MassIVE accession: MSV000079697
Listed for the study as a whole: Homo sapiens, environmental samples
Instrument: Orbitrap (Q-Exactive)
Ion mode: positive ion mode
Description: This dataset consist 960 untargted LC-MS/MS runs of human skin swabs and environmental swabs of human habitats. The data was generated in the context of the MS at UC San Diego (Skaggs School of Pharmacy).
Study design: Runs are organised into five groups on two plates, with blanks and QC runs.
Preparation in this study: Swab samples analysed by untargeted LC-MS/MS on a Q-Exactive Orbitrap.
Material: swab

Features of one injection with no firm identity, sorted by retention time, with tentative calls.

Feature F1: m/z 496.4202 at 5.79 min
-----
83.086 ... 3
85.102 ... 15 (C6H13+)
87.045 ... 3
89.060 ... 100
90.063 ... 5
97.101 ... 4 (C7H13+)
133.086 ... 54
134.089 ... 4
177.112 ... 17
283.175 ... 17 (C12H27O7+)
285.278 ... 5
479.394 ... 17 (C26H55O7+ (loss of NH3))
480.397 ... 7
-----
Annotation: C26H58NO7+; most likely C26H54O7 as [M+NH4]+. No structure assigned. Estimated probability 0.88.
Structure candidates for C26H54O7 [M+NH4]+, most likely first: 3,6,9,12,15,18-Hexaoxadotriacontan-1-ol, CCCCCCCCCCCCCCOCCOCCOCCOCCOCCOCCO: 0.30; CCCCCCCCCCCCC(C)OCCOCCOCCOCCOCCOCCO (in silico): 0.07; something else: 0.63

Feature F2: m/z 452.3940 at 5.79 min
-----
85.102 ... 16 (C6H13+)
89.060 ... 100
90.063 ... 5
97.101 ... 4
133.086 ... 57
134.089 ... 4
151.096 ... 4 (C6H15O4+)
177.112 ... 12
195.122 ... 4
239.149 ... 24 (C10H23O6+)
240.152 ... 3
285.278 ... 3
435.367 ... 21 (C24H51O6+ (loss of NH3))
436.371 ... 8
-----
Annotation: [M+NH4]+ of C24H50O6; a weak lead is CCCCCCCCCCCCCCOCCOCCOCCOCCOCCO or something close to it. Estimated probability 0.55.
Structure candidates for C24H50O6 [M+NH4]+, most likely first: CCCCCCCCCCCCCCOCCOCCOCCOCCOCCO: 0.55; something else: 0.45

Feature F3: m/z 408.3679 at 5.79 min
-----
85.102 ... 15 (C6H13+)
89.060 ... 100
90.063 ... 5
97.102 ... 3
107.071 ... 7 (C4H11O3+)
133.086 ... 44
134.089 ... 3
151.096 ... 7 (C6H15O4+)
177.112 ... 9
195.123 ... 41 (C8H19O5+)
196.126 ... 4
391.341 ... 29 (C22H47O5+ (loss of NH3))
392.345 ... 9
-----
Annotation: [M+NH4]+ of C22H46O5; a weak lead is 2-[2-[2-(2-tetradecoxyethoxy)ethoxy]ethoxy]ethanol, CCCCCCCCCCCCCCOCCOCCOCCOCCO or something close to it. Class: Organooxygen compounds. Estimated probability 0.69.
Structure candidates for C22H46O5 [M+NH4]+, most likely first: 2-[2-[2-(2-tetradecoxyethoxy)ethoxy]ethoxy]ethanol, CCCCCCCCCCCCCCOCCOCCOCCOCCO: 0.69; something else: 0.31

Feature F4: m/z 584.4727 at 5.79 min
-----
83.086 ... 3
85.102 ... 17 (C6H13+)
87.045 ... 5 (C4H7O2+)
89.060 ... 100 (C4H9O2+)
90.063 ... 5
97.102 ... 4 (C7H13+)
117.091 ... 6 (C6H13O2+)
133.086 ... 56 (C6H13O3+)
134.089 ... 4
177.112 ... 18 (C8H17O4+)
221.138 ... 3
285.278 ... 6 (C18H37O2+)
329.305 ... 3
371.227 ... 7 (C16H35O9+)
567.446 ... 8 (C30H63O9+ (loss of NH3))
568.451 ... 3
-----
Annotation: [M+NH4]+ of C30H62O9; a weak lead is CCCCCCCCCCCCCCOCCOCCOCCOCCOCCOCCOCCOCCO or something close to it. Estimated probability 0.65.
Structure candidates for C30H62O9 [M+NH4]+, most likely first: CCCCCCCCCCCCCCOCCOCCOCCOCCOCCOCCOCCOCCO: 0.65; something else: 0.35

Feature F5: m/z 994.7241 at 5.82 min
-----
83.086 ... 4 (C6H11+)
85.102 ... 16 (C6H13+)
87.045 ... 21 (C4H7O2+)
89.060 ... 100 (C4H9O2+)
90.063 ... 4
97.102 ... 5 (C7H13+)
117.091 ... 13 (C6H13O2+)
131.070 ... 5 (C6H11O3+)
133.086 ... 54 (C6H13O3+)
134.089 ... 3
161.117 ... 3
175.096 ... 4
177.112 ... 18 (C8H17O4+)
221.138 ... 3
299.294 ... 4
-----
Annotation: C49H104NO18+; most likely C49H100O18 as [M+NH4]+. No structure assigned. Estimated probability 0.82.
Structure candidates for C49H100O18 [M+NH4]+, most likely first: CCCCCCCCCCCCCCCOCCOCCOCCOCCOCCOCCOCCOCCOCCOCCOCCOCCOCCOCCOCCOCCOCCO: 0.44; something else: 0.56

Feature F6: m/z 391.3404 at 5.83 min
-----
83.086 ... 3
85.102 ... 18 (C6H13+)
87.045 ... 17 (C4H7O2+)
89.060 ... 96
90.063 ... 4
97.102 ... 4 (C7H13+)
103.039 ... 17 (C4H7O3+)
103.076 ... 12 (C5H11O2+)
107.071 ... 13 (C4H11O3+)
115.076 ... 4 (C6H11O2+)
119.070 ... 8 (C5H11O3+)
133.086 ... 34
147.065 ... 6 (C6H11O4+)
149.023 ... 100
150.027 ... 9
151.096 ... 7 (C6H15O4+)
165.076 ... 6 (C6H13O5+)
167.034 ... 10
177.112 ... 6
195.122 ... 23 (C8H19O5+)
329.177 ... 4
391.341 ... 5 (C22H47O5+ precursor)
-----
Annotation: Composition C22H47O5+; not identified further. Estimated probability 1.00.

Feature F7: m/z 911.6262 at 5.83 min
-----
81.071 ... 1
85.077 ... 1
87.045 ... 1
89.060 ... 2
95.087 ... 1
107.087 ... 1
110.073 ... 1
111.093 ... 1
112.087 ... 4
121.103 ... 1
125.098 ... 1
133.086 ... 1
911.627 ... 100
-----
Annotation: Composition C45H92NaO16+; not identified further. This ion alone may not settle the call.

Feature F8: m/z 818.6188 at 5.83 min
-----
83.086 ... 4
85.102 ... 17 (C6H13+)
87.045 ... 12 (C4H7O2+)
89.060 ... 100 (C4H9O2+)
90.063 ... 4
97.102 ... 6 (C7H13+)
111.117 ... 3
117.091 ... 10 (C6H13O2+)
131.070 ... 4 (C6H11O3+)
133.086 ... 57 (C6H13O3+)
134.089 ... 4
175.096 ... 3
177.112 ... 21 (C8H17O4+)
221.138 ... 5 (C10H21O5+)
299.294 ... 4 (C19H39O2+)
343.320 ... 3
818.619 ... 3 (C41H88NO14+ precursor)
-----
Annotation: [M+NH4]+ of C41H84O14; a weak lead is CCCCCCCCCCCCCCCOCCOCCOCCOCCOCCOCCOCCOCCOCCOCCOCCOCCOCCO or something close to it. Estimated probability 0.50.
Structure candidates for C41H84O14 [M+NH4]+, most likely first: CCCCCCCCCCCCCCCOCCOCCOCCOCCOCCOCCOCCOCCOCCOCCOCCOCCOCCO: 0.50; something else: 0.50

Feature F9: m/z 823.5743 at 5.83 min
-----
89.060 ... 1 (C4H9O2+)
112.087 ... 1
133.086 ... 1 (C6H13O3+)
823.574 ... 100 (C41H84NaO14+ precursor)
-----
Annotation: C41H84NaO14+; most likely C41H84O14 as [M+Na]+. No structure assigned. This ion alone may not settle the call. Estimated probability 0.78.

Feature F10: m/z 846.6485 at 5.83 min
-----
83.086 ... 5 (C6H11+)
85.102 ... 17 (C6H13+)
87.045 ... 28 (C4H7O2+)
89.060 ... 100 (C4H9O2+)
90.063 ... 5
97.102 ... 8 (C7H13+)
101.096 ... 5 (C6H13O+)
115.112 ... 27 (C7H15O+)
117.091 ... 27 (C6H13O2+)
131.070 ... 6 (C6H11O3+)
133.086 ... 57 (C6H13O3+)
134.089 ... 4
161.117 ... 3
173.153 ... 42 (C10H21O2+)
174.157 ... 5
175.096 ... 3
177.112 ... 21 (C8H17O4+)
221.138 ... 4 (C10H21O5+)
231.195 ... 4 (C13H27O3+)
299.294 ... 4 (C19H39O2+)
447.347 ... 5 (C28H47O4+)
846.648 ... 23 (C43H92NO14+ precursor)
-----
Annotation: C43H92NO14+; most likely C43H88O14 as [M+NH4]+. No structure assigned. Estimated probability 0.74.
Structure candidates for C43H88O14 [M+NH4]+, most likely first: CCCCOC(C)COC(C)COC(C)COC(C)COC(C)COC(C)COC(C)COC(C)COC(C)COC(C)COC(C)COC(C)COC(C)CO: 0.05; CCCCOCC(C)OCC(C)OCC(C)OCC(C)OCC(C)OCC(C)OCC(C)OCC(C)OCC(C)OCC(C)OCC(C)OCC(C)OCC(C)O (in silico): 0.04; CCCCOCCCOCCCOCCCOCCCOCCCOCCCOCCCOCCCOCCCOCCCOCCCOCCCOCCCO: 0.03; something else: 0.88

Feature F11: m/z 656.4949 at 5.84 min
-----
81.070 ... 4 (C6H9+)
83.086 ... 8 (C6H11+)
85.102 ... 29 (C6H13+)
87.045 ... 38 (C4H7O2+)
89.060 ... 100 (C4H9O2+)
90.063 ... 5
95.086 ... 5 (C7H11+)
97.102 ... 9 (C7H13+)
99.117 ... 4 (C7H15+)
103.039 ... 42 (C4H7O3+)
103.076 ... 6 (C5H11O2+)
111.117 ... 5 (C8H15+)
117.091 ... 13 (C6H13O2+)
131.070 ... 10 (C6H11O3+)
133.086 ... 54 (C6H13O3+)
147.065 ... 5 (C6H11O4+)
149.060 ... 5 (C9H9O2+)
175.097 ... 6 (C8H15O4+)
177.112 ... 18 (C8H17O4+)
205.107 ... 4
447.345 ... 5
656.496 ... 11 (C33H70NO11+ precursor)
-----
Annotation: C33H70NO11+; most likely C33H66O11 as [M+NH4]+. No structure assigned. A better scan would help confirm this. Estimated probability 0.75.
Structure candidates for C33H66O11 [M+NH4]+, most likely first: CCCCCCCCCCCCCCCOCCOCCOCCOCCOCCOCCOCCOCCOCC(=O)O: 0.25; something else: 0.75

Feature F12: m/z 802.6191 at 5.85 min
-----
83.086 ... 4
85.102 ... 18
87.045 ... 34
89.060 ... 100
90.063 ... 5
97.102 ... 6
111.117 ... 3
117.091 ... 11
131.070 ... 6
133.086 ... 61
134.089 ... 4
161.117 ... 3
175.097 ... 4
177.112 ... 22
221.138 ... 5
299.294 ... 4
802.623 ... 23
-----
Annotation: Low-mass fragments fit 133.086 C6H13O3+, 131.070 C6H11O3+, 117.091 C6H13O2+, 97.102 C7H13+, 89.060 C4H9O2+, 87.045 C4H7O2+, 85.102 C6H13+. Often a marker: 133.086 (polyethylene glycol unit), 89.060 (polyethylene glycol unit); isomers are possible. No confident formula. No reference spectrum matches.

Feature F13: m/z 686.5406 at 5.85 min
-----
83.086 ... 4
85.102 ... 16 (C6H13+)
87.045 ... 7 (C4H7O2+)
89.060 ... 100 (C4H9O2+)
90.063 ... 5
97.102 ... 5 (C7H13+)
111.117 ... 3
117.091 ... 8 (C6H13O2+)
133.086 ... 57 (C6H13O3+)
134.089 ... 4
177.112 ... 19 (C8H17O4+)
221.138 ... 4 (C10H21O5+)
299.294 ... 5 (C19H39O2+)
343.320 ... 3
669.515 ... 4 (C35H73O11+ (loss of NH3))
686.541 ... 3 (C35H76NO11+ precursor)
-----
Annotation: [M+NH4]+ of C35H72O11; a weak lead is CCCCCCCCCCCCCCCOCCOCCOCCOCCOCCOCCOCCOCCOCCOCCO or something close to it. Class: Organooxygen compounds. Estimated probability 0.52.
Structure candidates for C35H72O11 [M+NH4]+, most likely first: CCCCCCCCCCCCCCCOCCOCCOCCOCCOCCOCCOCCOCCOCCOCCO: 0.40; something else: 0.60

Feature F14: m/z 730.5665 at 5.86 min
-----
83.086 ... 4
85.102 ... 17 (C6H13+)
87.045 ... 10 (C4H7O2+)
89.060 ... 100 (C4H9O2+)
90.063 ... 4
97.102 ... 6 (C7H13+)
111.117 ... 3
117.091 ... 9 (C6H13O2+)
131.070 ... 3
133.086 ... 59 (C6H13O3+)
134.089 ... 4
177.112 ... 21 (C8H17O4+)
221.138 ... 4 (C10H21O5+)
299.294 ... 5 (C19H39O2+)
343.320 ... 3
713.541 ... 4
730.567 ... 4 (C37H80NO12+ precursor)
-----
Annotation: [M+NH4]+ of C37H76O12; a weak lead is CCCCCCCCCCCCCCCOCCOCCOCCOCCOCCOCCOCCOCCOCCOCCOCCO or something close to it. Estimated probability 0.52.
Structure candidates for C37H76O12 [M+NH4]+, most likely first: CCCCCCCCCCCCCCCOCCOCCOCCOCCOCCOCCOCCOCCOCCOCCOCCO: 0.41; something else: 0.59

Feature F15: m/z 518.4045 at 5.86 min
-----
81.070 ... 9 (C6H9+)
83.086 ... 12 (C6H11+)
85.102 ... 8 (C6H13+)
95.086 ... 11 (C7H11+)
97.102 ... 31 (C7H13+)
107.086 ... 8 (C8H11+)
109.101 ... 8 (C8H13+)
125.096 ... 44 (C8H13O+)
126.099 ... 4
135.080 ... 4 (C9H11O+)
153.091 ... 4 (C9H13O2+)
171.101 ... 11 (C9H15O3+)
189.112 ... 47 (C9H17O4+)
190.115 ... 6
227.127 ... 100 (C12H19O4+)
228.131 ... 15
245.138 ... 67 (C12H21O5+)
246.141 ... 10
313.273 ... 68 (C19H37O3+)
314.276 ... 17
483.367 ... 66 (C28H51O6+ (loss of H2O + NH3))
484.371 ... 25
-----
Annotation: Tentative composition C28H56NO7+.

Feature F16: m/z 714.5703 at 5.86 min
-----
83.086 ... 5 (C6H11+)
85.102 ... 18 (C6H13+)
87.045 ... 35 (C4H7O2+)
89.060 ... 100
90.063 ... 5
97.102 ... 6 (C7H13+)
111.117 ... 4
117.091 ... 10 (C6H13O2+)
131.070 ... 6 (C6H11O3+)
133.086 ... 61
134.089 ... 5
175.097 ... 4
177.112 ... 25
214.143 ... 3
221.138 ... 4
299.294 ... 4 (C19H39O2+)
669.516 ... 5 (C35H73O11+ (loss of C2H7N))
714.570 ... 24 (C37H80NO11+ precursor)
-----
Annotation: [M+NH4]+ of C37H76O11; a weak lead is CCCCCCCCCCCCCCCCCOCCOCCOCCOCCOCCOCCOCCOCCOCCOCCO or something close to it. Estimated probability 0.51.
Structure candidates for C37H76O11 [M+NH4]+, most likely first: CCCCCCCCCCCCCCCCCOCCOCCOCCOCCOCCOCCOCCOCCOCCOCCO: 0.38; CCCCCCCCCCCCCCCOCCOCCOCCOCCOCCOCCOCCOCCOCCOCCOCC: 0.07; something else: 0.55

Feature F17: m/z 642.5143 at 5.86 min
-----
83.086 ... 4
85.102 ... 16 (C6H13+)
87.045 ... 6 (C4H7O2+)
89.060 ... 100 (C4H9O2+)
90.063 ... 4
97.102 ... 5 (C7H13+)
111.117 ... 3
117.091 ... 7 (C6H13O2+)
133.086 ... 59 (C6H13O3+)
134.089 ... 5
177.112 ... 19 (C8H17O4+)
221.138 ... 5 (C10H21O5+)
299.294 ... 4 (C19H39O2+)
343.320 ... 3
415.253 ... 4 (C18H39O10+)
625.488 ... 5 (C33H69O10+ (loss of NH3))
-----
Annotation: [M+NH4]+ of C33H68O10; a weak lead is CCCCCCCCCCCCCCCOCCOCCOCCOCCOCCOCCOCCOCCOCCO or something close to it. Estimated probability 0.52.
Structure candidates for C33H68O10 [M+NH4]+, most likely first: CCCCCCCCCCCCCCCOCCOCCOCCOCCOCCOCCOCCOCCOCCO: 0.52; something else: 0.48

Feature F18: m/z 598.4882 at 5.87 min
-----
83.086 ... 4
85.102 ... 17 (C6H13+)
87.044 ... 5 (C4H7O2+)
89.060 ... 100
90.063 ... 5
97.102 ... 5 (C7H13+)
117.091 ... 5 (C6H13O2+)
133.086 ... 53
134.089 ... 4
177.112 ... 17
221.138 ... 3
299.294 ... 5 (C19H39O2+)
371.227 ... 6 (C16H35O9+)
581.461 ... 7 (C31H65O9+ (loss of NH3))
582.465 ... 3
-----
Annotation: [M+NH4]+ of C31H64O9; a weak lead is CCCCCCCCCCCCCCCOCCOCCOCCOCCOCCOCCOCCOCCO or something close to it. Estimated probability 0.68.
Structure candidates for C31H64O9 [M+NH4]+, most likely first: CCCCCCCCCCCCCCCOCCOCCOCCOCCOCCOCCOCCOCCO: 0.68; something else: 0.32

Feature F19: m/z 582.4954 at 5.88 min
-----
83.086 ... 4 (C6H11+)
85.102 ... 17 (C6H13+)
87.045 ... 31 (C4H7O2+)
89.060 ... 100
90.063 ... 6
97.102 ... 6 (C7H13+)
111.117 ... 3
117.091 ... 6 (C6H13O2+)
131.070 ... 4
133.086 ... 62
134.089 ... 5
177.112 ... 23
221.138 ... 4
239.148 ... 3
283.175 ... 5 (C12H27O7+)
283.263 ... 4
299.294 ... 4 (C19H39O2+)
327.201 ... 13 (C14H31O8+)
537.435 ... 14 (C29H61O8+ (loss of C2H7N))
538.438 ... 7
582.495 ... 27 (C31H68NO8+ precursor)
-----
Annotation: C31H68NO8+; most likely C31H64O8 as [M+NH4]+. No structure assigned. Estimated probability 0.79.
Structure candidates for C31H64O8 [M+NH4]+, most likely first: CCCCCCCCCCCCCCCCCOCCOCCOCCOCCOCCOCCOCCO: 0.46; something else: 0.54

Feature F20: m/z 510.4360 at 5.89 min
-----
83.086 ... 3
85.102 ... 16 (C6H13+)
89.060 ... 100
90.063 ... 4
97.102 ... 4 (C7H13+)
133.086 ... 57
134.089 ... 4
177.112 ... 18
195.123 ... 3
239.148 ... 3
283.175 ... 21 (C12H27O7+)
284.178 ... 3
299.294 ... 5
493.409 ... 16 (C27H57O7+ (loss of NH3))
494.412 ... 7
-----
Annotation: [M+NH4]+ of C27H56O7; a weak lead is CCCCCCCCCCCCCCCOCCOCCOCCOCCOCCOCCO or something close to it. Class: Organooxygen compounds. Estimated probability 0.51.
Structure candidates for C27H56O7 [M+NH4]+, most likely first: CCCCCCCCCCCCCCCOCCOCCOCCOCCOCCOCCO: 0.51; something else: 0.49

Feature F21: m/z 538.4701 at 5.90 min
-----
83.086 ... 4
85.102 ... 19 (C6H13+)
87.045 ... 34 (C4H7O2+)
89.060 ... 100
90.063 ... 5
97.102 ... 6 (C7H13+)
117.091 ... 4 (C6H13O2+)
131.070 ... 4
133.086 ... 63
134.089 ... 5
177.112 ... 21
195.122 ... 3
239.149 ... 6 (C10H23O6+)
283.175 ... 20 (C12H27O7+)
283.262 ... 4
299.294 ... 6
435.367 ... 3
493.409 ... 25 (C27H57O7+ (loss of C2H7N))
494.413 ... 10
523.421 ... 3
538.469 ... 26 (C29H64NO7+ precursor)
-----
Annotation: Tentative composition C29H64NO7+. A better scan would help confirm this. Estimated probability 0.50.

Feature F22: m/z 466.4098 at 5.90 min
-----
85.102 ... 16 (C6H13+)
89.060 ... 100
90.063 ... 5
97.102 ... 4 (C7H13+)
133.086 ... 58
134.089 ... 4
151.096 ... 5 (C6H15O4+)
177.112 ... 11
195.122 ... 4
239.149 ... 27 (C10H23O6+)
240.152 ... 4
449.383 ... 22 (C25H53O6+ (loss of NH3))
450.386 ... 8
-----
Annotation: [M+NH4]+ of C25H52O6; a weak lead is CCCCCCCCCCCCCCCOCCOCCOCCOCCOCCO or something close to it. Estimated probability 0.54.
Structure candidates for C25H52O6 [M+NH4]+, most likely first: CCCCCCCCCCCCCCCOCCOCCOCCOCCOCCO: 0.54; something else: 0.46
